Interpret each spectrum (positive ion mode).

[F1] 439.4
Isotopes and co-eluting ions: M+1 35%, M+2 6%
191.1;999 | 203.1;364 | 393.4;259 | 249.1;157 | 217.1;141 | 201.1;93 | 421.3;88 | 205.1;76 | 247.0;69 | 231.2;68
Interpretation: Ion formula probably C30H47O2+. The call may need more than this one scan. tR 3458 s. Collision energy 35.

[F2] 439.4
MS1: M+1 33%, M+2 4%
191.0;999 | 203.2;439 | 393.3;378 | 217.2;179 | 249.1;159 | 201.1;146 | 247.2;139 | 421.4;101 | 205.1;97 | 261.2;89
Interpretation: Ion formula probably C30H47O2+. The call may need more than this one scan. tR 3808 s. Collision energy 35.

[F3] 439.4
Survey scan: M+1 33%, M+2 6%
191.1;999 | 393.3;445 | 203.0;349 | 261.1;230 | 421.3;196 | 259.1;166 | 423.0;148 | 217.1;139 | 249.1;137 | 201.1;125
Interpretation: Ion formula probably C30H47O2+. The call may need more than this one scan. tR 3663 s. Collision energy 35.

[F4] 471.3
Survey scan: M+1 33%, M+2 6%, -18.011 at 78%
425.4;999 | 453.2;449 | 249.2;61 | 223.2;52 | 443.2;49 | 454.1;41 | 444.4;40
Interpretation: Ion formula probably C30H47O4+. The call may need more than this one scan. tR 3508 s. Collision energy 35.

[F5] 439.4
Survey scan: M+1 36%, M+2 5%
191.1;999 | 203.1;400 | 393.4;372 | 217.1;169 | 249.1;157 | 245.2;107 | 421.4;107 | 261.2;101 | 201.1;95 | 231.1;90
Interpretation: Ion formula probably C30H47O2+. The call may need more than this one scan. tR 3627 s. Collision energy 35.

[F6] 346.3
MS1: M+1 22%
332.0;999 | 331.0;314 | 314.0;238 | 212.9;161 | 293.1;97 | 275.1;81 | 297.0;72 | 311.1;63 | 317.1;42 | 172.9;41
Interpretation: Ion formula probably C18H36NO5+. The call may need more than this one scan. tR 3584 s. Collision energy 35.

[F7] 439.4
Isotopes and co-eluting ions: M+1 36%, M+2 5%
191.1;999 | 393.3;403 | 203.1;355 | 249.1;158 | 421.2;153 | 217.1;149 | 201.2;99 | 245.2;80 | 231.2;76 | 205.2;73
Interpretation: Ion formula probably C30H47O2+. The call may need more than this one scan. tR 3454 s. Collision energy 35.

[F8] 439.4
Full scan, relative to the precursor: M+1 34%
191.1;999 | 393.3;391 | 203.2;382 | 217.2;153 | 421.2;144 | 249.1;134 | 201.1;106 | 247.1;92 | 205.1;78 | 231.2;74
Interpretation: Ion formula probably C30H47O2+. The call may need more than this one scan. tR 3607 s. Collision energy 35.

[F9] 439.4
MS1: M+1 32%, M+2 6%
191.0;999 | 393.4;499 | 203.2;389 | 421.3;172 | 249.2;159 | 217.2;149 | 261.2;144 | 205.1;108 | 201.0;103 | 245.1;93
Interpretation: Ion formula probably C30H47O2+. The call may need more than this one scan. tR 3632 s. Collision energy 35.

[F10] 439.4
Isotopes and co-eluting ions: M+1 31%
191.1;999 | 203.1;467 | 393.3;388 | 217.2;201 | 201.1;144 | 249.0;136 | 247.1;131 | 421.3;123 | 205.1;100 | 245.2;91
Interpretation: Ion formula probably C30H47O2+. The call may need more than this one scan. tR 3737 s. Collision energy 35.

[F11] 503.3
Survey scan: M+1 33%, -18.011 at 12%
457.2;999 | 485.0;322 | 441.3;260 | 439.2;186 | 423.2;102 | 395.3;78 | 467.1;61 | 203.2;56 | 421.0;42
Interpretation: Ion formula probably C30H47O6+. The call may need more than this one scan. tR 3453 s. Collision energy 35.

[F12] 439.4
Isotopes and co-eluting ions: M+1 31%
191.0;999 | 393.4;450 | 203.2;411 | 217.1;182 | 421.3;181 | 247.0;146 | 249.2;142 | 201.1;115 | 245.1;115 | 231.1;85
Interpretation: Ion formula probably C30H47O2+. The call may need more than this one scan. tR 3780 s. Collision energy 35.

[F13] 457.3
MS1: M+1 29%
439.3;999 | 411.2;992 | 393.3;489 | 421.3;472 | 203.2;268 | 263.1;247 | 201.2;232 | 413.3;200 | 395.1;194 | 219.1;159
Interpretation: Ion formula probably C29H45O4+. The call may need more than this one scan. tR 3474 s. Collision energy 35.

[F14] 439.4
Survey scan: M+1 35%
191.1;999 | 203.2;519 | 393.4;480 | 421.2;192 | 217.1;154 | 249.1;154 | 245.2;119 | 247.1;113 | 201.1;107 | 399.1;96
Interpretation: Ion formula probably C30H47O2+. The call may need more than this one scan. tR 3851 s. Collision energy 35.

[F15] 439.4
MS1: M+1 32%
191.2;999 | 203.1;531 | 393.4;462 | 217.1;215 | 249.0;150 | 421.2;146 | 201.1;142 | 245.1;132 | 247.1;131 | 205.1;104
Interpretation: Ion formula probably C30H47O2+. The call may need more than this one scan. tR 3763 s. Collision energy 35.

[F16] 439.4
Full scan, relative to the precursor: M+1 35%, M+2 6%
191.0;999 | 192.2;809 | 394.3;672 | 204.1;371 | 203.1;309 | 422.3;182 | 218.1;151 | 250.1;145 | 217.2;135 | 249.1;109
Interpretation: Ion formula probably C30H47O2+. The call may need more than this one scan. tR 3458 s. Collision energy 35.

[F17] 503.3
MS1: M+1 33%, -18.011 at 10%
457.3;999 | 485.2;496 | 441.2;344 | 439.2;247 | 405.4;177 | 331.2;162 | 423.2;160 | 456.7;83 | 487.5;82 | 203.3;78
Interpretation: Ion formula probably C30H47O6+. The call may need more than this one scan. tR 3458 s. Collision energy 35.

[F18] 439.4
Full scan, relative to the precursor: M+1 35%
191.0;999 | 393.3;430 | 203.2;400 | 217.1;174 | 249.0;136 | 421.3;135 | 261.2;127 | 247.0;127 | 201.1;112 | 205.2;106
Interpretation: Ion formula probably C30H47O2+. The call may need more than this one scan. tR 3667 s. Collision energy 35.

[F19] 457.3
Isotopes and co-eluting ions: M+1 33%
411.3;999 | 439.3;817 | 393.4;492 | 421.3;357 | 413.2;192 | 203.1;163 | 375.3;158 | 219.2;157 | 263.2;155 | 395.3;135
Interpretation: Ion formula probably C29H45O4+. The call may need more than this one scan. tR 3471 s. Collision energy 35.

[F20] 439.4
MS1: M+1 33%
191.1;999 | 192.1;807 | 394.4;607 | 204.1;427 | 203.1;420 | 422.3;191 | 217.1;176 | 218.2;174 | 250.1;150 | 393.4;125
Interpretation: Ion formula probably C30H47O2+. The call may need more than this one scan. tR 3700 s. Collision energy 35.

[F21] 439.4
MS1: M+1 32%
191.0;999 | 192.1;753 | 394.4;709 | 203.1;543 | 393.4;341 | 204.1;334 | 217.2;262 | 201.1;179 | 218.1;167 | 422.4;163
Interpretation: Ion formula probably C30H47O2+. The call may need more than this one scan. tR 3672 s. Collision energy 35.

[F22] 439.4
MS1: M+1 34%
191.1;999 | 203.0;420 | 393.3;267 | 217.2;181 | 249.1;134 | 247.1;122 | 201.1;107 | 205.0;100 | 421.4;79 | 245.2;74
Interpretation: Ion formula probably C30H47O2+. The call may need more than this one scan. tR 3702 s. Collision energy 35.

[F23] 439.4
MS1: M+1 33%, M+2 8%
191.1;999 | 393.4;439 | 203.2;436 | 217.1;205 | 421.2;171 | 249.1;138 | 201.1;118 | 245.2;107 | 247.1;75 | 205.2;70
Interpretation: Ion formula probably C30H47O2+. The call may need more than this one scan. tR 3604 s. Collision energy 35.
Ranked candidates for C30H48O3 [M+H-H2O]+: Betulinic Acid, C=C(C)C1CCC2(C(=O)O)CCC3(C)C(CCC4C5(C)CCC(O)C(C)(C)C5CCC43C)C12 22%; other 78%

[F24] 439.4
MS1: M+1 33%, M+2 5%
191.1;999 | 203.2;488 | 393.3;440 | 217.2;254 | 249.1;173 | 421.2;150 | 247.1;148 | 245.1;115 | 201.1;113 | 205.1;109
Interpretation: Ion formula probably C30H47O2+. The call may need more than this one scan. tR 3804 s. Collision energy 35.

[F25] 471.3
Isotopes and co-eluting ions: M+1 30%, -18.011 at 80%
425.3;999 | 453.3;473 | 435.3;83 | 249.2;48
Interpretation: Ion formula probably C30H47O4+. The call may need more than this one scan. tR 3511 s. Collision energy 35.

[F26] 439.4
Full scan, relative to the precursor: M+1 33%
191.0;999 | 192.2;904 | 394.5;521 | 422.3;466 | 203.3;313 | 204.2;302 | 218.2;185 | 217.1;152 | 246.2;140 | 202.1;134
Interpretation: Ion formula probably C30H47O2+. The call may need more than this one scan. tR 3816 s. Collision energy 35.

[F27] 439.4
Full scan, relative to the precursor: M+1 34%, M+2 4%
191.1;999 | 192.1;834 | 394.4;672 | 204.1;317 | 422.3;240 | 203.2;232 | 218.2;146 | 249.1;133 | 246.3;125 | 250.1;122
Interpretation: Ion formula probably C30H47O2+. The call may need more than this one scan. tR 3820 s. Collision energy 35.

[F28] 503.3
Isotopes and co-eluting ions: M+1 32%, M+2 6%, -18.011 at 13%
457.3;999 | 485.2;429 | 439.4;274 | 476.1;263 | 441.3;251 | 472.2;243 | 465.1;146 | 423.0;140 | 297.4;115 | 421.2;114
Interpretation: Ion formula probably C30H47O6+. The call may need more than this one scan. tR 3596 s. Collision energy 35.

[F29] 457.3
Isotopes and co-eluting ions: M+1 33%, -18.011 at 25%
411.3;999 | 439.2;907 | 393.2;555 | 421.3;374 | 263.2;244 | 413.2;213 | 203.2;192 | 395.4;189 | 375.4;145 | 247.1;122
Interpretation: Ion formula probably C29H45O4+. The call may need more than this one scan. tR 3429 s. Collision energy 35.

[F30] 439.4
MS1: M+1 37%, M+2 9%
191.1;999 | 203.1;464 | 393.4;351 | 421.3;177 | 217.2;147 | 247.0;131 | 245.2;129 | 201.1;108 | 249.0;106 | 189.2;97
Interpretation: Ion formula probably C30H47O2+. The call may need more than this one scan. tR 3856 s. Collision energy 35.

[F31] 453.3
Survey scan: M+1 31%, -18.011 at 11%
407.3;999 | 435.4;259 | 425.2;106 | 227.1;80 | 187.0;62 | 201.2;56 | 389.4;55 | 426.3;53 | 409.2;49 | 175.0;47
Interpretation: Ion formula probably C30H45O3+. The call may need more than this one scan. tR 3519 s. Collision energy 35.
Ranked candidates for C30H46O4 [M+H-H2O]+: C=C(C)C1CCC2(C(=O)O)CCC3(C)C(CCC4C5(C)CCC(=O)C(C)(C)C5C(O)CC43C)C12 14%; other 86%

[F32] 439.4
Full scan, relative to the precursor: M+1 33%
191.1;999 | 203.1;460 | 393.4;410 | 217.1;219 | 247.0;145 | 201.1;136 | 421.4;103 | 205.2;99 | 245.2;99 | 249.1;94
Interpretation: Ion formula probably C30H47O2+. The call may need more than this one scan. tR 3732 s. Collision energy 35.

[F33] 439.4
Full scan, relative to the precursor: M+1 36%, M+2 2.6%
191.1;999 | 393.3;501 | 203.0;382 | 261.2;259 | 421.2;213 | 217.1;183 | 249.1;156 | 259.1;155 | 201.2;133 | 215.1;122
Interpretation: Ion formula probably C30H47O2+. The call may need more than this one scan. tR 3636 s. Collision energy 35.

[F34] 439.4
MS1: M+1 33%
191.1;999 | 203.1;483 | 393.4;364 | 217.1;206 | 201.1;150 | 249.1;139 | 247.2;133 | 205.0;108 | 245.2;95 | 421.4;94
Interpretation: Ion formula probably C30H47O2+. The call may need more than this one scan. tR 3699 s. Collision energy 35.

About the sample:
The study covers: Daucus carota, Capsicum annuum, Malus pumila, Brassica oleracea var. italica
MS platform: LTQ-FT (Thermo Fisher Scientific)
Sample metadata: organism: Spinacia oleracea; isolate: KDRI2022_SE62_KP013; tissue: shoot
Project: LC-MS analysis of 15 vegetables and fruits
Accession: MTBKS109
